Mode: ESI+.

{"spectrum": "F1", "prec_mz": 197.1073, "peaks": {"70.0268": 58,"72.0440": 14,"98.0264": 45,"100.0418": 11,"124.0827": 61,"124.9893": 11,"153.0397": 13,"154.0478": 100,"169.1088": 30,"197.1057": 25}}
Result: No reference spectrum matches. Formula: undetermined. Eluted at 3.6 min.

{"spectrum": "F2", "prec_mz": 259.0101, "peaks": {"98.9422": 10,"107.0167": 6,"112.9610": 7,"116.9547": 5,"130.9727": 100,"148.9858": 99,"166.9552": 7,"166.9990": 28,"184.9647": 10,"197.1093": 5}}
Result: Likely inorganic or metal-containing ion. A better scan would help confirm this. Eluted at 3.6 min.

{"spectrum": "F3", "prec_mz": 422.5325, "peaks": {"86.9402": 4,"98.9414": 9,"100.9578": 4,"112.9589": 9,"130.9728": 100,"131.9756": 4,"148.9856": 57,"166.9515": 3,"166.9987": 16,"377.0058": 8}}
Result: Likely inorganic or metal-containing ion. Eluted at 3.7 min.

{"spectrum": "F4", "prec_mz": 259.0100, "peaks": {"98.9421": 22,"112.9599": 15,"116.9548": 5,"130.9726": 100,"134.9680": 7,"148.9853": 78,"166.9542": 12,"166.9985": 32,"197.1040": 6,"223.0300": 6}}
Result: Likely inorganic or metal-containing ion. A better scan would help confirm this. Eluted at 3.7 min.

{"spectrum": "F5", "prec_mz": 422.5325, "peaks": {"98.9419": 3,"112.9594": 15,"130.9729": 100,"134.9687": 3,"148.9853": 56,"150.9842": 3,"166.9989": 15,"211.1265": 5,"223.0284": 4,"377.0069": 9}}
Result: Likely inorganic or metal-containing ion. Eluted at 3.7 min.

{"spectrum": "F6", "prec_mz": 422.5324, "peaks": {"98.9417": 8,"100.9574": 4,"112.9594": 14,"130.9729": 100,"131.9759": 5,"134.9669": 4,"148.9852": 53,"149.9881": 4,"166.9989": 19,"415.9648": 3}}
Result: Likely inorganic or metal-containing ion. Eluted at 3.7 min.

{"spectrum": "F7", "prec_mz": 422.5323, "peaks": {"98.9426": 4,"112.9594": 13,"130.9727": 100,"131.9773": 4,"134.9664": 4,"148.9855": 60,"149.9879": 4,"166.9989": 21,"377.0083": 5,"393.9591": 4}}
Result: Likely inorganic or metal-containing ion. Eluted at 3.8 min.

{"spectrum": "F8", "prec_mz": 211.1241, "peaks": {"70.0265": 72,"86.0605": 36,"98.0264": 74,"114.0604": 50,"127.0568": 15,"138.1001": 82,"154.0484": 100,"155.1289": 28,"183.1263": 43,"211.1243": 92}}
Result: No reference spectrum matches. Formula: undetermined. Eluted at 3.9 min.

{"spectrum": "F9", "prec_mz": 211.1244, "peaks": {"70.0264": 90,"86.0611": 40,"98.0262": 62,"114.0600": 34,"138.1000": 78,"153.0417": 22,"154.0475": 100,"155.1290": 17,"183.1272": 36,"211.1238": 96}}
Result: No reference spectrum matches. Formula: undetermined. Eluted at 3.9 min.

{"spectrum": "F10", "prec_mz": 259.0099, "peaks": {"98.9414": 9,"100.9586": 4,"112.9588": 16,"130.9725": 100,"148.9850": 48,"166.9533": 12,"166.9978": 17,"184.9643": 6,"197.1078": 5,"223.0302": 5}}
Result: Likely inorganic or metal-containing ion. A better scan would help confirm this. Eluted at 3.9 min.

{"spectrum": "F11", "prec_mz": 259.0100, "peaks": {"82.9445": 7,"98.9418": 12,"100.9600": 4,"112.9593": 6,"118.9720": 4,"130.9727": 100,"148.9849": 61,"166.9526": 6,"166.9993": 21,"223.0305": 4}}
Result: Likely inorganic or metal-containing ion. A better scan would help confirm this. Eluted at 4.0 min.

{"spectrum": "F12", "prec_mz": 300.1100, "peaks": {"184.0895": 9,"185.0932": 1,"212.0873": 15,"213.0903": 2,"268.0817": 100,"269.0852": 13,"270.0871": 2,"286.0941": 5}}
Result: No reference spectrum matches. Candidate ion formulas, none certain: C14H22NO2S2+ 0.17. Eluted at 4.2 min.

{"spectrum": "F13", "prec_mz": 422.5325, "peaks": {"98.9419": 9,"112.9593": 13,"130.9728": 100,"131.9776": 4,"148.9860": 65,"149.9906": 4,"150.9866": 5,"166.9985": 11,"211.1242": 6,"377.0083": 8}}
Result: Likely inorganic or metal-containing ion. Eluted at 4.3 min.

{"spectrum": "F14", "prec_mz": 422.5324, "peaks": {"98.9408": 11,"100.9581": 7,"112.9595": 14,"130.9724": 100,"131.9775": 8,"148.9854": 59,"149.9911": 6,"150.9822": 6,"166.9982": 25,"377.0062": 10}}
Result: Likely inorganic or metal-containing ion. Eluted at 4.3 min.

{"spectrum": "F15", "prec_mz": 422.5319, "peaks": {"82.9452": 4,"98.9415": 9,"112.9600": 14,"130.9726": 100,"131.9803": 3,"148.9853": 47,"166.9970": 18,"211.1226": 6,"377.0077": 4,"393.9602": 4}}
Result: Likely inorganic or metal-containing ion. Eluted at 4.3 min.

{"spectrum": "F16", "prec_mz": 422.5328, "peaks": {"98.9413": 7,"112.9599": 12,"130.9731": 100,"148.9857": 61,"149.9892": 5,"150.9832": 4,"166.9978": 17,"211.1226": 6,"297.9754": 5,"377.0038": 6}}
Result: Likely inorganic or metal-containing ion. Eluted at 4.4 min.

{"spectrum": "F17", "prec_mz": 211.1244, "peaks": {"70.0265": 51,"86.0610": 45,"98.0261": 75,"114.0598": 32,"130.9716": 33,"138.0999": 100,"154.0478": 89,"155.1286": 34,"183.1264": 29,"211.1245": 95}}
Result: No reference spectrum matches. Formula: undetermined. Eluted at 4.6 min.

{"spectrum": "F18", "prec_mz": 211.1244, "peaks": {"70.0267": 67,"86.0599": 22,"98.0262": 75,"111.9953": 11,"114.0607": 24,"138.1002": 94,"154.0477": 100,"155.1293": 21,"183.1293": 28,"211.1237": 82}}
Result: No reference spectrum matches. Formula: undetermined. Mass differences fit CO to 183.1293. Eluted at 4.6 min.

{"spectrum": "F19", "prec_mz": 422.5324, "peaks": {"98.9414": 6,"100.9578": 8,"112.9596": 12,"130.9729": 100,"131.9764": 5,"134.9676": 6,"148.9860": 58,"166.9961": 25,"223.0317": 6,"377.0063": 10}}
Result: Likely inorganic or metal-containing ion. Eluted at 4.9 min.

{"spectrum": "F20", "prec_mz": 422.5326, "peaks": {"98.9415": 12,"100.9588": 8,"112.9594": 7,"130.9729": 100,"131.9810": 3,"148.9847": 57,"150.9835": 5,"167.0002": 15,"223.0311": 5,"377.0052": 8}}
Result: Likely inorganic or metal-containing ion. Eluted at 4.9 min.

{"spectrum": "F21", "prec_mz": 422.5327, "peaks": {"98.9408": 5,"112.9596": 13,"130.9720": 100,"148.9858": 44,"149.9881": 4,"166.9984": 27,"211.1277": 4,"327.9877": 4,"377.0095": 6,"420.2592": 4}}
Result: Likely inorganic or metal-containing ion. Eluted at 5.0 min.

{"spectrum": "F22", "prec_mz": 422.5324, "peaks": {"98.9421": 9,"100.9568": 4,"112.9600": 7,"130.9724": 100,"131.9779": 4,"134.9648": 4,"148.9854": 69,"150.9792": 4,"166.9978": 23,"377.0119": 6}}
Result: Likely inorganic or metal-containing ion. Eluted at 5.0 min.

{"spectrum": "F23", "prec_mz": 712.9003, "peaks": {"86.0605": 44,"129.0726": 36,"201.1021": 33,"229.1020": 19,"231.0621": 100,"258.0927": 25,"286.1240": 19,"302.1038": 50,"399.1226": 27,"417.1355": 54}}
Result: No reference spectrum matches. Formula: undetermined. Fragments with one fitting formula: 86.0605 C4H8NO+. Eluted at 5.2 min.

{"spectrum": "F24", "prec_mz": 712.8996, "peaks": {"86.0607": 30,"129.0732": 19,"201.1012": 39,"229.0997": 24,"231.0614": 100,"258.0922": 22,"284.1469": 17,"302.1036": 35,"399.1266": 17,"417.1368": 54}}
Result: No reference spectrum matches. Formula: undetermined. Eluted at 5.2 min.

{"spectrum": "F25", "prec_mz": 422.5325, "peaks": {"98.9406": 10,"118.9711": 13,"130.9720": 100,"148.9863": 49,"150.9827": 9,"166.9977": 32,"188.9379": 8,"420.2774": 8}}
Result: Likely inorganic or metal-containing ion. Eluted at 5.5 min.

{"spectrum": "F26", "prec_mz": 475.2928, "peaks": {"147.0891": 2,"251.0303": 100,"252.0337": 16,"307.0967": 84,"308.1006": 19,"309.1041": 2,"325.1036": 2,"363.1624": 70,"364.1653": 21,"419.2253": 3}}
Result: Tentative composition C26H35N8O+. Another ion of the same compound would help confirm this. Much of the strong signal is not assigned to this ion. Eluted at 5.7 min.

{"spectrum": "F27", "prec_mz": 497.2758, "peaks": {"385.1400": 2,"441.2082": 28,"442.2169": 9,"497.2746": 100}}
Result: Tentative composition C26H34N8NaO+. A better scan would help confirm this. Eluted at 5.7 min.

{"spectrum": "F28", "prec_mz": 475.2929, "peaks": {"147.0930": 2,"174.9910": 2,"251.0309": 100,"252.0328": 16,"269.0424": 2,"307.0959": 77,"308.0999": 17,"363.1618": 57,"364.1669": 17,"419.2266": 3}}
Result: Tentative composition C26H35N8O+. Another ion of the same compound would help confirm this. Much of the strong signal is not assigned to this ion. Eluted at 5.7 min.

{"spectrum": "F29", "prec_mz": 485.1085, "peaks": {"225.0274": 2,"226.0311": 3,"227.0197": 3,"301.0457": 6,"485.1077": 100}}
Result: Likely siloxane background ion. A better scan would help confirm this. Eluted at 5.8 min.

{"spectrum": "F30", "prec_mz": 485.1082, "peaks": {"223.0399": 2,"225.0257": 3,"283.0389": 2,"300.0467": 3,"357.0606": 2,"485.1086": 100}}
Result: Likely siloxane background ion. A better scan would help confirm this. Eluted at 5.8 min.

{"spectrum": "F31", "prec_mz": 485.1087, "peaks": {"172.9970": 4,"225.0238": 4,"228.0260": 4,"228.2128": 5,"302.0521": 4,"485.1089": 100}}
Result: Likely siloxane background ion. A better scan would help confirm this. Eluted at 5.8 min.

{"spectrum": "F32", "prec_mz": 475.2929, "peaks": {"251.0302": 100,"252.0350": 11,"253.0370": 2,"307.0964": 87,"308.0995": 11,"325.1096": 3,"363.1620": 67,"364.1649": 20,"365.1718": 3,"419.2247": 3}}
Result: Tentative composition C26H35N8O+. Another ion of the same compound would help confirm this. Much of the strong signal is not assigned to this ion. Eluted at 5.8 min.

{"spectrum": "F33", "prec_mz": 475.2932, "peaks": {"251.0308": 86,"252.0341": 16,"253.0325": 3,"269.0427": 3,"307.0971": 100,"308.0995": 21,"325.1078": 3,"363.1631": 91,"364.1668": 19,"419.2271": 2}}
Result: Tentative composition C26H35N8O+. Another ion of the same compound would help confirm this. Much of the strong signal is not assigned to this ion. Eluted at 5.9 min.

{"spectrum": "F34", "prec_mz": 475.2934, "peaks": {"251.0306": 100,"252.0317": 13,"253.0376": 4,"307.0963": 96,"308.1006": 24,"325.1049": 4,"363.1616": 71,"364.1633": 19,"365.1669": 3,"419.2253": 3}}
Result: Tentative composition C26H35N8O+. Another ion of the same compound would help confirm this. Much of the strong signal is not assigned to this ion. Eluted at 5.9 min.

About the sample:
Acquired on: impact HD
Preparation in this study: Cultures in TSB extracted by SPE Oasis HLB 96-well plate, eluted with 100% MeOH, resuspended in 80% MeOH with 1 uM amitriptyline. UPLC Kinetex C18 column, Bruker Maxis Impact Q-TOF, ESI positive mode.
Run type: pooled QC
Project: Human Skin Microbiome Isolates
